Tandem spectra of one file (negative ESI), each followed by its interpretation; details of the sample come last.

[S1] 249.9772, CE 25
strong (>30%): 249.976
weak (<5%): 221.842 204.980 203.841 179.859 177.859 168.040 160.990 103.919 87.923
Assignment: Reads as inorganic or metal-containing ion. (p = 0.80). It comes off at 44 s.

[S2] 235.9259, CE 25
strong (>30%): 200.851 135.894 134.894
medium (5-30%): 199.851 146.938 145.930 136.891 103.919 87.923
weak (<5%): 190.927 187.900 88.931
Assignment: Reads as inorganic or metal-containing ion. (p = 0.80). It comes off at 43 s.

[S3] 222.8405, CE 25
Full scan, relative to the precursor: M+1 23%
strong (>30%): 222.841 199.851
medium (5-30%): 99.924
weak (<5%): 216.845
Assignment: Reads as inorganic or metal-containing ion. (p = 0.80). It comes off at 40 s.

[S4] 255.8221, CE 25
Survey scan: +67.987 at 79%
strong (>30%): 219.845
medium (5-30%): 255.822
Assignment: Reads as inorganic or metal-containing ion. (p = 0.80). It comes off at 43 s.

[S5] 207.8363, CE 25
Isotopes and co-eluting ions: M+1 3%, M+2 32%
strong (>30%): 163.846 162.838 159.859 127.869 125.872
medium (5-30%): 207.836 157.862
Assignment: Reads as inorganic or metal-containing ion. (p = 0.80). It comes off at 43 s.

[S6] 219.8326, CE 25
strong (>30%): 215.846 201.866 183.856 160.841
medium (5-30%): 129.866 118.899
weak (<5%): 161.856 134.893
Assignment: Reads as inorganic or metal-containing ion. (p = 0.80). It comes off at 42 s.

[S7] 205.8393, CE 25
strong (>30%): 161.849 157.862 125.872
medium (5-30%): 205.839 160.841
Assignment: Reads as inorganic or metal-containing ion. (p = 0.80). It comes off at 43 s.

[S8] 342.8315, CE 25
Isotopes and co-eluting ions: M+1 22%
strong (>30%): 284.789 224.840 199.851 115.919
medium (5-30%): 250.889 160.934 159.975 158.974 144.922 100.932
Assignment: Reads as inorganic or metal-containing ion. (p = 0.80). It comes off at 41 s.

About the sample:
Instrument: Thermo Q Exactive Orbitrap
Study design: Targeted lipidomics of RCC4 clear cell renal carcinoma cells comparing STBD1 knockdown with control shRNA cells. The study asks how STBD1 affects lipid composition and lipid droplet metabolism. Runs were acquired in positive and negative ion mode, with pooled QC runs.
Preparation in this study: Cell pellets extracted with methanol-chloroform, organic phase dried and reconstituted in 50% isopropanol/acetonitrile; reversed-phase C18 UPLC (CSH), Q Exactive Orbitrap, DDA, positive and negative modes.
Method: negative ion mode
Run type: pooled QC
Run details: chromatography: Reversed phase; ACQUITY UPLC CSH C18 (150 x 2.1mm,1.7um)
Dataset: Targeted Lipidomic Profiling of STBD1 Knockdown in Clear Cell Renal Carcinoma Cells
